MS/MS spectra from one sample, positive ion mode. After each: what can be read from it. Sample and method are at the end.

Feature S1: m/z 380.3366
89.0597 ... 48 / 133.0852 ... 112 / 195.1229 ... 220 (C8H19O5+ loss of C12H27N) / 363.3094 ... 999 (C20H43O5+ loss of NH3) / 364.3134 ... 217 / 365.3183 ... 31 / 378.3333 ... 30 / 380.3331 ... 24 (precursor)
[M+NH4]+ of C20H42O5; probably 3,6,9,12-Tetraoxatetracosan-1-ol, CCCCCCCCCCCCOCCOCCOCCOCCO or a near isomer. Likely class: Organooxygen compounds. Confidence 0.85. It comes off at 6.9 min.
Ranked candidates for C20H42O5 [M+NH4]+: 3,6,9,12-Tetraoxatetracosan-1-ol, CCCCCCCCCCCCOCCOCCOCCOCCO, p=85% | other, p=15%

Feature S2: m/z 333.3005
85.0994 ... 96 / 89.0595 ... 220 / 99.1206 ... 66 / 105.0342 ... 84 / 113.1352 ... 113 / 127.1481 ... 82 (C9H19+) / 133.0868 ... 190 / 149.0592 ... 443 / 151.0967 ... 999 (C6H15O4+ loss of C13H26) / 240.2679 ... 58 / 319.2839 ... 76 (C18H39O4+ loss of CH2) / 331.2078 ... 579 / 331.2607 ... 66 / 333.3015 ... 244 (precursor)
Ion C19H41O4+, likely [M+H]+ of C19H40O4; structure open. Likely class: Organooxygen compounds. Confidence 0.90. It comes off at 6.9 min.
Ranked candidates for C19H40O4 [M+H]+: 2-[2-(2-tridecoxyethoxy)ethoxy]ethanol, CCCCCCCCCCCCCOCCOCCOCCO, p=38% | 1-[2-[2-(2-hexoxyethoxy)ethoxy]ethoxy]heptane, CCCCCCCOCCOCCOCCOCCCCCC, p=5% | 2-[2-[2-(2-pentyloctoxy)ethoxy]ethoxy]ethanol, CCCCCCC(CCCCC)COCCOCCOCCO, p=5% | 2-[2-(2-tridecan-5-yloxyethoxy)ethoxy]ethanol, CCCCCCCCC(CCCC)OCCOCCOCCO, p=4% | 2-[2-(2-tridecan-6-yloxyethoxy)ethoxy]ethanol, CCCCCCCC(CCCCC)OCCOCCOCCO, p=3% | other, p=45%

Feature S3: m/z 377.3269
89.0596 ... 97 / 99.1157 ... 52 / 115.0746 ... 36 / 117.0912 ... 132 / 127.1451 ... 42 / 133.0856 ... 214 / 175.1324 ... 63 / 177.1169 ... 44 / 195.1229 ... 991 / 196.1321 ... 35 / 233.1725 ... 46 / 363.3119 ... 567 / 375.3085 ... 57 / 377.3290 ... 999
Tentative formulas, best first: C21H45O5+ (74% of fragment height). If right, neutral C21H44O5, [M+H]+. If C21H45O5+: fragments: 363.3119 C20H43O5+, 233.1725 C12H25O4+, 195.1229 C8H19O5+, 175.1324 C9H19O3+, 117.0912 C6H13O2+, 99.1157 C7H15+. It comes off at 7.0 min.

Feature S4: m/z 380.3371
89.0595 ... 85 / 117.0907 ... 31 / 127.1468 ... 35 / 133.0863 ... 151 / 147.1174 ... 41 (C11H15+) / 157.1275 ... 45 / 175.1345 ... 88 / 195.1219 ... 283 (C8H19O5+ loss of C12H27N) / 196.1237 ... 58 / 306.2810 ... 41 / 363.3108 ... 999 (C20H43O5+ loss of NH3) / 364.3112 ... 157 / 365.3066 ... 33 / 378.3304 ... 185
[M+NH4]+ of C20H42O5; probably 3,6,9,12-Tetraoxatetracosan-1-ol, CCCCCCCCCCCCOCCOCCOCCOCCO or a near isomer. Likely class: Organooxygen compounds. Confidence 0.80. It comes off at 7.0 min.
Ranked candidates for C20H42O5 [M+NH4]+: 3,6,9,12-Tetraoxatetracosan-1-ol, CCCCCCCCCCCCOCCOCCOCCOCCO, p=80% | other, p=20%

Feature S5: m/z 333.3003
85.1009 ... 45 (C6H13+) / 89.0595 ... 300 / 90.0627 ... 28 / 107.0713 ... 90 (C4H11O3+) / 133.0861 ... 166 / 149.0607 ... 136 / 151.0967 ... 999 (C6H15O4+ loss of C13H26) / 151.1233 ... 39 / 152.0985 ... 32 / 183.2116 ... 40 / 271.2635 ... 33 / 315.2667 ... 28 / 331.2108 ... 110 / 333.2989 ... 296 (precursor)
Tentatively 2-[2-(2-tridecoxyethoxy)ethoxy]ethanol, CCCCCCCCCCCCCOCCOCCOCCO or a related isomer (C19H40O4, [M+H]+). Likely class: Organooxygen compounds. Confidence 0.51. It comes off at 7.2 min.
Ranked candidates for C19H40O4 [M+H]+: 2-[2-(2-tridecoxyethoxy)ethoxy]ethanol, CCCCCCCCCCCCCOCCOCCOCCO, p=41% | other, p=59%

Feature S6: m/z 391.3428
87.0448 ... 53 (C4H7O2+) / 89.0593 ... 192 / 107.0698 ... 50 (C4H11O3+) / 133.0865 ... 197 / 134.0905 ... 27 / 177.1135 ... 185 / 195.1228 ... 659 (C8H19O5+ loss of C14H28) / 196.1249 ... 86 / 197.1288 ... 28 / 285.2745 ... 54 / 371.2936 ... 30 / 375.3096 ... 96 (C21H43O5+ loss of CH4) / 389.2498 ... 196 / 391.3410 ... 999 (precursor)
Tentatively 2-[2-[2-(2-tetradecoxyethoxy)ethoxy]ethoxy]ethanol, CCCCCCCCCCCCCCOCCOCCOCCOCCO or a related isomer (C22H46O5, [M+H]+). Likely class: Organooxygen compounds. Confidence 0.55. It comes off at 7.6 min.
Ranked candidates for C22H46O5 [M+H]+: 2-[2-[2-(2-tetradecoxyethoxy)ethoxy]ethoxy]ethanol, CCCCCCCCCCCCCCOCCOCCOCCOCCO, p=55% | other, p=45%

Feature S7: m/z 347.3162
85.1020 ... 60 (C6H13+) / 89.0588 ... 408 / 97.1353 ... 35 / 99.1164 ... 66 (C7H15+) / 107.0689 ... 101 (C4H11O3+) / 133.0856 ... 154 / 134.0918 ... 44 / 151.0957 ... 999 (C6H15O4+ loss of C14H28) / 157.1225 ... 54 (C9H17O2+ loss of C11H26O2) / 197.2268 ... 46 (C14H29+ loss of C6H14O4) / 241.2484 ... 47 / 285.2830 ... 43 / 345.2329 ... 43 / 347.3184 ... 376 (precursor)
Tentatively 2-[2-(2-tetradecoxyethoxy)ethoxy]ethanol, CCCCCCCCCCCCCCOCCOCCOCCO or a related isomer (C20H42O4, [M+H]+). Likely class: Organooxygen compounds. Confidence 0.59. It comes off at 7.6 min.
Ranked candidates for C20H42O4 [M+H]+: 2-[2-(2-tetradecoxyethoxy)ethoxy]ethanol, CCCCCCCCCCCCCCOCCOCCOCCO, p=59% | other, p=41%

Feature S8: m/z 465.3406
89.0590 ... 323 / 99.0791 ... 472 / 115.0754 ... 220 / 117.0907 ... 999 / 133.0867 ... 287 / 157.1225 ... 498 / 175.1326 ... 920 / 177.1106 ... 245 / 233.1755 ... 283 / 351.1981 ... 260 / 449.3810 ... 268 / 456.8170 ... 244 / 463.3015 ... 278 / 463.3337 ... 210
Fragments with one fitting formula: 89.0590 C4H9O2+. Often a marker: 89.0590 (polyethylene glycol unit); isomers are possible. Tentative formulas, best first: C24H49O8+ (63% of fragment height). It comes off at 7.7 min.

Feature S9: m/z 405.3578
85.1023 ... 30 (C6H13+) / 89.0591 ... 223 / 107.0712 ... 52 (C4H11O3+) / 117.0899 ... 23 (C6H13O2+) / 127.1481 ... 29 (C9H19+) / 133.0857 ... 245 / 151.0958 ... 43 (C6H15O4+) / 177.1120 ... 128 / 195.1226 ... 564 (C8H19O5+) / 196.1298 ... 71 / 197.1289 ... 22 / 299.2937 ... 46 (C19H39O2+ loss of C4H10O3) / 369.3005 ... 23 / 405.3578 ... 999 (precursor)
Tentatively 2-[2-[2-(2-pentadecoxyethoxy)ethoxy]ethoxy]ethanol, CCCCCCCCCCCCCCCOCCOCCOCCOCCO or a related isomer (C23H48O5, [M+H]+). Likely class: Organooxygen compounds. Confidence 0.64. It comes off at 7.9 min.
Ranked candidates for C23H48O5 [M+H]+: 2-[2-[2-(2-pentadecoxyethoxy)ethoxy]ethoxy]ethanol, CCCCCCCCCCCCCCCOCCOCCOCCOCCO, p=64% | other, p=36%

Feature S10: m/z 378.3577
85.1008 ... 24 / 89.0598 ... 96 / 107.0706 ... 27 / 133.0863 ... 85 / 151.0963 ... 509 (C6H15O4+) / 152.1010 ... 30 / 299.2938 ... 31 / 361.3322 ... 999 (C21H45O4+ loss of NH3) / 362.3358 ... 231 / 363.3367 ... 24
Tentatively 2-[2-(2-pentadecoxyethoxy)ethoxy]ethanol, CCCCCCCCCCCCCCCOCCOCCOCCO or a related isomer (C21H44O4, [M+NH4]+). Likely class: Organooxygen compounds. Confidence 0.62. It comes off at 7.9 min.
Ranked candidates for C21H44O4 [M+NH4]+: 2-[2-(2-pentadecoxyethoxy)ethoxy]ethanol, CCCCCCCCCCCCCCCOCCOCCOCCO, p=62% | other, p=38%

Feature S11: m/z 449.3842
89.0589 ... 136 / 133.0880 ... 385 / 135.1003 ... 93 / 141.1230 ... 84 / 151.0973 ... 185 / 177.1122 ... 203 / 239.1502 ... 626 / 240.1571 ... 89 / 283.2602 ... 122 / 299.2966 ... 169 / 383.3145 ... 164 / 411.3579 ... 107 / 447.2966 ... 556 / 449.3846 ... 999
Tentative composition C25H53O6+. A better scan would help confirm this. It comes off at 8.0 min.

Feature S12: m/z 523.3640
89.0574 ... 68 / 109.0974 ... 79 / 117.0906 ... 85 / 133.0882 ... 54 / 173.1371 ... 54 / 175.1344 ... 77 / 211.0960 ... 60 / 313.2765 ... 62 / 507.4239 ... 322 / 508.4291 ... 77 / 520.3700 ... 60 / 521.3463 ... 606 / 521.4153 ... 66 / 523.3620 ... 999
Tentative composition C28H52NaO7+. A better scan would help confirm this. It comes off at 8.0 min.

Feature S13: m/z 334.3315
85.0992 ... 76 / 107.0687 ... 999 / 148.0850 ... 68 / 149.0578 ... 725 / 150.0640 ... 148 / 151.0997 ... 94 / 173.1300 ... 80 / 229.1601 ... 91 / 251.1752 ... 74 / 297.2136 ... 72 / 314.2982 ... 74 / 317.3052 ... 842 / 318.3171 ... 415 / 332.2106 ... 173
The ion is C19H44NO3+. A better scan would help confirm this. Much of the strong signal is not assigned to this ion. It comes off at 8.0 min.

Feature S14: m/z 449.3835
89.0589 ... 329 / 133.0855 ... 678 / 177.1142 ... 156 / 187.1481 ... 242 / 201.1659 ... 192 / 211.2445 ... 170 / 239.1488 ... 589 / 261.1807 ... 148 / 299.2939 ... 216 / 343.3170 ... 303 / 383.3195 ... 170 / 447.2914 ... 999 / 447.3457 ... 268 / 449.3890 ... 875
Fragments with one fitting formula: 89.0589 C4H9O2+. Often a marker: 89.0589 (polyethylene glycol unit); isomers are possible. It comes off at 8.0 min.

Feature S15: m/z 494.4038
87.0438 ... 622 (C4H7O2+) / 95.0851 ... 88 (C7H11+) / 125.0965 ... 175 (C8H13O+) / 143.1083 ... 140 / 285.2787 ... 63 (C18H37O2+) / 381.2755 ... 168 / 423.2856 ... 75 / 477.3794 ... 105 (C26H53O7+ loss of NH3) / 478.3812 ... 56 / 491.4174 ... 139 / 492.3379 ... 77 / 492.3759 ... 71 / 492.4183 ... 153 / 494.4069 ... 999 (precursor)
Tentative composition C26H56NO7+. Confidence 0.57. It comes off at 8.1 min.

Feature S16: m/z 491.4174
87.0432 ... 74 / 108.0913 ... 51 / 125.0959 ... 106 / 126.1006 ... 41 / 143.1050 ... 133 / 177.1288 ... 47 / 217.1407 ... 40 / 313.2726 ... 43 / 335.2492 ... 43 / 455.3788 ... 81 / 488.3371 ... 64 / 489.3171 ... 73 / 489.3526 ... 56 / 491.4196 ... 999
The ion is C28H56N2NaO3+. Another ion of the same compound would help confirm this. It comes off at 8.2 min.

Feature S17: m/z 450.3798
87.0439 ... 999 (C4H7O2+) / 89.0593 ... 147 / 95.0845 ... 88 (C7H11+) / 133.0856 ... 83 / 137.0962 ... 83 (C9H13O+) / 153.0875 ... 70 / 183.1032 ... 98 / 219.1200 ... 75 / 237.1311 ... 79 (C10H21O6+) / 381.3128 ... 68 / 433.3507 ... 297 (C24H49O6+ loss of NH3) / 434.3600 ... 91 / 448.3579 ... 86 / 450.3805 ... 962 (precursor)
Tentative composition C24H52NO6+. Confidence 0.57. It comes off at 8.2 min.

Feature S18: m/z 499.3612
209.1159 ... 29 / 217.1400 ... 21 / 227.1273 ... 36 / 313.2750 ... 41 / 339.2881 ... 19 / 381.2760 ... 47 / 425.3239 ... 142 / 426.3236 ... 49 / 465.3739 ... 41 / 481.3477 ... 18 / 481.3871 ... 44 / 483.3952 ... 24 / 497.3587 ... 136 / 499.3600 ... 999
Mass differences fit H2O to 481.3477, H2S to 465.3739. It comes off at 8.2 min.

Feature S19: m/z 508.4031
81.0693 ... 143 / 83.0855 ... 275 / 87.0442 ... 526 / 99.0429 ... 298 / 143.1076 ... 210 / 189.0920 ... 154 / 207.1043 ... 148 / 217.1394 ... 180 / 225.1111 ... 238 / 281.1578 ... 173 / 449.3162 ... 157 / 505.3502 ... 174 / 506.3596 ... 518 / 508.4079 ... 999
Fragments with one fitting formula: 143.1076 C8H15O2+, 87.0442 C4H7O2+, 83.0855 C6H11+, 81.0693 C6H9+. It comes off at 8.5 min.

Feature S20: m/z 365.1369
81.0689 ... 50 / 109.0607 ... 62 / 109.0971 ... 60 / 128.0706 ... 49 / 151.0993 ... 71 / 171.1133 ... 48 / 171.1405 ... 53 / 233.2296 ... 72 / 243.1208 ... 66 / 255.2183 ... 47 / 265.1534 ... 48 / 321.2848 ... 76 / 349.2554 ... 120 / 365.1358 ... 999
Unknown. It comes off at 8.6 min.

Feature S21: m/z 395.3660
81.0694 ... 35 (C6H9+) / 95.0867 ... 31 / 105.0692 ... 27 (C8H9+) / 107.0857 ... 35 (C8H11+) / 111.1165 ... 45 (C8H15+) / 133.1007 ... 98 (C10H13+) / 145.1017 ... 137 (C11H13+) / 147.1144 ... 37 / 157.0992 ... 25 / 159.1158 ... 60 (C12H15+) / 255.2123 ... 38 / 275.2742 ... 34 (C20H35+ loss of C9H12) / 393.3046 ... 31 / 395.3669 ... 999 (precursor)
Tentative composition C29H47+. Likely class: Steroids and steroid derivatives. A better scan would help confirm this. Confidence 0.86. It comes off at 8.7 min.
Ranked candidates: Ikshusterol, CCC(CCC(C)C1CCC2C3C(O)C=C4CC(O)CCC4(C)C3CCC12C)C(C)C as [M+H-2H2O]+, p=15% | Stigmast-4-ene-3,6-diol, CCC(CCC(C)C1CCC2C3CC(O)C4=CC(O)CCC4(C)C3CCC12C)C(C)C as [M+H-2H2O]+, p=4% | CCC(CCC(C)C1CCC2C3C=CC4=CC=CCC4(C)C3CCC12C)C(C)C as [M+H]+, p=3% | other, p=78%

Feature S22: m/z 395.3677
81.0693 ... 37 (C6H9+) / 95.0867 ... 74 / 97.0994 ... 28 / 131.0852 ... 42 (C10H11+) / 133.1004 ... 50 (C10H13+) / 145.1008 ... 76 (C11H13+) / 147.1168 ... 51 (C11H15+) / 159.1163 ... 106 (C12H15+) / 161.1325 ... 46 (C12H17+) / 213.1623 ... 29 (C16H21+ loss of C13H26) / 255.2130 ... 46 / 261.2548 ... 31 / 275.2735 ... 38 (C20H35+ loss of C9H12) / 395.3676 ... 999 (precursor)
Tentative composition C29H47+. Confidence 0.57. It comes off at 8.8 min.
Ranked candidates for C29H46 [M+H]+: CCC(C=CC(C)C1CCC2C3CC=C4CC=CCC4(C)C3CCC12C)C(C)C, p=9% | CC=C(CCC(C)C1CCC2C3CC=C4C=CCCC4(C)C3CCC12C)C(C)C, p=8% | CCC(C=CC1CC23CCC4C(CC=C5CC(C)CCC54C)C2CCC13)C(C)C, p=6% | CCC(C=CC(C)C1CCC2C3CC=C4C=CCCC4(C)C3CCC12C)C(C)C, p=4% | other, p=73%

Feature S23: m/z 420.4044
89.0580 ... 85 / 107.0708 ... 22 / 127.1467 ... 25 / 133.0882 ... 64 / 151.0967 ... 466 (C6H15O4+) / 152.0977 ... 82 / 211.2410 ... 23 / 253.2901 ... 31 / 275.2385 ... 23 / 403.3784 ... 999 (C24H51O4+ loss of NH3) / 404.3821 ... 311 / 404.4641 ... 20 / 405.3872 ... 55
Tentative composition C24H54NO4+. Another ion of the same compound would help confirm this. Confidence 0.57. It comes off at 8.9 min.

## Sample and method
Source given for the study: Homo sapiens
MS platform: maXis
Preparation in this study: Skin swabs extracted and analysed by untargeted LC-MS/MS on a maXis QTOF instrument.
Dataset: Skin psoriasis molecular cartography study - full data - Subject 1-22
Keywords: Skin, Psoriasis
